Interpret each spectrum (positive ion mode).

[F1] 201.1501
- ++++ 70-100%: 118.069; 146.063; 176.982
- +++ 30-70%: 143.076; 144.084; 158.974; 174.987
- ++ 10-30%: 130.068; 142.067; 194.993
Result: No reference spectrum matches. No formula scored well. Observed at 101 s.

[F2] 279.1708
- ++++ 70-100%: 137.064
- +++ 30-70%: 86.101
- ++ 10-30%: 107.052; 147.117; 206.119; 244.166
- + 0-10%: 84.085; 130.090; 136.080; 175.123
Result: Best ion formula, uncertain: C15H23N2O3+. Much of the strong signal is not assigned to this ion. Observed at 157 s.

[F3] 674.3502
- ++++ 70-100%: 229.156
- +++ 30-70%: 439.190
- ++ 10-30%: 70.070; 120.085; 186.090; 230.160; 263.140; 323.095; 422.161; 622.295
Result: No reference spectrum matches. No formula scored well. Observed at 221 s.

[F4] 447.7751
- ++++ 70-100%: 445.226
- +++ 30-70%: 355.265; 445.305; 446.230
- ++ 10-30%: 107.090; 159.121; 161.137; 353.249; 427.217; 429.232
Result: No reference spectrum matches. No formula scored well. Observed at 320 s.

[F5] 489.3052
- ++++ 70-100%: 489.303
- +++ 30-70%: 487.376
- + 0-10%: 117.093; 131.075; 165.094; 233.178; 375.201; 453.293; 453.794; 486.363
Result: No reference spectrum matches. No formula scored well. Observed at 403 s.

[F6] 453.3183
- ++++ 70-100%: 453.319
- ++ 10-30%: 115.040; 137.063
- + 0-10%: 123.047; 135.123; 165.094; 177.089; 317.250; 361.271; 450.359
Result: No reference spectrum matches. No formula scored well. Observed at 405 s.

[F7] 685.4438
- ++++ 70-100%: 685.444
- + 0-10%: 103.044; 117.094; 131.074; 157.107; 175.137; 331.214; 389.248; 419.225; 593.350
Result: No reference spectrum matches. No formula scored well. Observed at 497 s.

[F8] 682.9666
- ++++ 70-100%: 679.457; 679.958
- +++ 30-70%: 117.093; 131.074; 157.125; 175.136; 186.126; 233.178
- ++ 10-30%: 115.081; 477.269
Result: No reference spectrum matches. No formula scored well. Observed at 497 s.

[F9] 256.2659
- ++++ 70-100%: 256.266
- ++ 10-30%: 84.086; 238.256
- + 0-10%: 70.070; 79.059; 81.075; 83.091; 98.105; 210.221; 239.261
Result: Best ion formula, uncertain: C16H34NO+. A better scan would help confirm this. Observed at 515 s.

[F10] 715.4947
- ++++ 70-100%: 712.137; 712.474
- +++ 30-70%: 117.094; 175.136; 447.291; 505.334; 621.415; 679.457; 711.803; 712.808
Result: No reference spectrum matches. No formula scored well. Observed at 572 s.

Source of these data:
Species: Mus musculus
Mass spectrometer: impact
Preparation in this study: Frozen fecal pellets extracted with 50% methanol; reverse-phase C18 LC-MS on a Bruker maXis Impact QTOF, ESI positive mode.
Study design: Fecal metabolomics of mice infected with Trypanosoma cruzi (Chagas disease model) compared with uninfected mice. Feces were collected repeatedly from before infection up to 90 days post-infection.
Time: day 49 post-infection
Extract: 50% methanol
Material: feces
Infection phase: post
Latitude and longitude as deposited: 32.84 N, 117.26 W
Method: LC-MS C18 positive ESI, maXis Impact
Health: Chagas disease (infected)
Treatment: Trypanosoma cruzi infection (CL+Luc)
